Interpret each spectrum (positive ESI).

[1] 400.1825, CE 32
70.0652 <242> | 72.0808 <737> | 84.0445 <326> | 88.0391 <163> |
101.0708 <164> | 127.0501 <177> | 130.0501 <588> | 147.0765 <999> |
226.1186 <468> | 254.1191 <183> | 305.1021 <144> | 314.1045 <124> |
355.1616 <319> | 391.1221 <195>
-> Tentative composition C16H26N5O7+. Estimated probability 0.59. The spectrum may be mixed. tR 145 s.
Assigned peaks: 70.0652 C4H8N+; 72.0808 C4H10N+; 84.0445 C4H6NO+; 88.0391 C3H6NO2+; 101.0708 C4H9N2O+; 127.0501 C5H7N2O2+; 130.0501 C5H8NO3+; 147.0765 C5H11N2O3+; 226.1186 C10H16N3O3+; 355.1616 C15H23N4O6+ (loss of CH3NO)

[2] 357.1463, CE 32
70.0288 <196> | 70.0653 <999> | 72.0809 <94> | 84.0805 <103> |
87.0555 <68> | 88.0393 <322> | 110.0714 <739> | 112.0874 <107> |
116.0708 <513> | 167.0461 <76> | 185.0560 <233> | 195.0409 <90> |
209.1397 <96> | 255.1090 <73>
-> By mass alone: 116.0708 C5H10NO2+, 112.0874 C5H10N3+, 110.0714 C5H8N3+, 88.0393 C3H6NO2+, 87.0555 C3H7N2O+, 84.0805 C5H10N+, 72.0809 C4H10N+, 70.0653 C4H8N+, 70.0288 C3H4NO+. Possible markers: 110.0714 (histidine immonium), 70.0653 (proline immonium). The spectrum may be mixed. tR 142 s.

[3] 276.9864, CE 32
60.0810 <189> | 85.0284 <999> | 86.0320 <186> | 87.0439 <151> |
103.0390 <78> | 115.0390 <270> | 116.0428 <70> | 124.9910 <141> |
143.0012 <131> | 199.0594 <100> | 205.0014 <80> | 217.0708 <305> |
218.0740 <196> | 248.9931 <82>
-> By mass alone: 85.0284 C4H5O2+, 60.0810 C3H10N+. Possible markers: 85.0284 (the acylcarnitine marker). The spectrum may be mixed. tR 140 s.

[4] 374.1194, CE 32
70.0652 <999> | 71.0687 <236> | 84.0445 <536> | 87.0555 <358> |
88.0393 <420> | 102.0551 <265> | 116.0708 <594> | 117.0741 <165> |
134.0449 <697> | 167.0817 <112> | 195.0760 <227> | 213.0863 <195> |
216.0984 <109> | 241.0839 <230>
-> Ion C14H20N3O9+, likely [M+H]+ of C14H19N3O9; structure open. A better scan would help confirm this. Estimated probability 0.86. The spectrum may be mixed. tR 144 s.
Assigned peaks: 70.0652 C4H8N+; 84.0445 C4H6NO+; 87.0555 C3H7N2O+; 88.0393 C3H6NO2+; 102.0551 C4H8NO2+; 116.0708 C5H10NO2+; 134.0449 C4H8NO4+; 167.0817 C8H11N2O2+; 195.0760 C9H11N2O3+; 213.0863 C9H13N2O4+; 216.0984 C8H14N3O4+; 241.0839 C13H11N3O2+•
Ranked candidates: Glu-Glu-Asp, NC(CCC(=O)O)C(=O)NC(CCC(=O)O)C(=O)NC(CC(=O)O)C(=O)O as [M+H-H2O]+: 0.10; O=C(O)CCC(NC(=O)C1CCC(=O)N1)C(=O)NC(CC(=O)O)C(=O)O as [M+H]+ (in silico): 0.09; other: 0.81

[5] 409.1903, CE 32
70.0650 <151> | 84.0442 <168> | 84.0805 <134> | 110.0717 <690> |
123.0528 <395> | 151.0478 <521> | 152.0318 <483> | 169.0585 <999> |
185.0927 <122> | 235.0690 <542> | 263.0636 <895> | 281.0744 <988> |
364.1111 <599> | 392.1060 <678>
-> By mass alone: 110.0717 C5H8N3+, 84.0805 C5H10N+, 84.0442 C4H6NO+, 70.0650 C4H8N+. Possible markers: 110.0717 (histidine immonium), 84.0442 (glutamate or glutamine fragment), 70.0650 (proline immonium). The spectrum may be mixed. tR 141 s.

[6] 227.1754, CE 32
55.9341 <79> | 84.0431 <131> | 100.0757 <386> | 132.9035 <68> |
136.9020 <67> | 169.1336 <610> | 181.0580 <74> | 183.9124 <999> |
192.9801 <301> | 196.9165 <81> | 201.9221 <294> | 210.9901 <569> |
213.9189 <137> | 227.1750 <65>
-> Ion C12H23N2O2+, likely [M+H]+ of C12H22N2O2; structure open. The spectrum may be mixed. tR 141 s.

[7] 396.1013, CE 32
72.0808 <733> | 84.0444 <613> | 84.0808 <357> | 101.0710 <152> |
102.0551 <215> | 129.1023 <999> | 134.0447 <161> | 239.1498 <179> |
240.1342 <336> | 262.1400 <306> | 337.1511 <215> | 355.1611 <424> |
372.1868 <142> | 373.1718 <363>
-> Tentative composition C14H19N3NaO9+. A better scan would help confirm this. Estimated probability 0.79. The spectrum may be mixed. tR 145 s.
Assigned peaks: 72.0808 C4H10N+; 84.0444 C4H6NO+; 84.0808 C5H10N+; 101.0710 C4H9N2O+; 102.0551 C4H8NO2+; 129.1023 C6H13N2O+; 134.0447 C4H8NO4+; 240.1342 C11H18N3O3+

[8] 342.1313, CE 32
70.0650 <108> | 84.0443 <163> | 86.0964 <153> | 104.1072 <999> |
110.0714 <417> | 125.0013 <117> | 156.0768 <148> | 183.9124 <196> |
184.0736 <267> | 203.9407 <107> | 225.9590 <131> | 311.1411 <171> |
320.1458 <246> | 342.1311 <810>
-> Tentative composition C12H25NO8P+. Estimated probability 0.64. The spectrum may be mixed. tR 141 s.
Assigned peaks: 70.0650 C4H8N+; 84.0443 C4H6NO+; 86.0964 C5H12N+; 104.1072 C5H14NO+; 184.0736 C5H15NO4P+; 342.1311 precursor
Ranked candidates for C12H24NO8P [M+H]+: CC(=O)OCC(COP(=O)([O-])OCC[N+](C)(C)C)OC(C)=O: 0.44; other: 0.56

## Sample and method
Organism or sample type: Homo sapiens
MS platform: Thermo Q Exactive HF-X Orbitrap
Preparation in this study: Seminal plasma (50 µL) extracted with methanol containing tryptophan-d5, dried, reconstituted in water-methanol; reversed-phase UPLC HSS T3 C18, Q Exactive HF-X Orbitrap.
Sample metadata: material: seminal plasma; birth outcome: Live birth; clinical group: normal semen quality; chromatography: Reversed phase; Acquity UPLC HSS T3 C18 (100 x 2.1mm, 1.8um)
Data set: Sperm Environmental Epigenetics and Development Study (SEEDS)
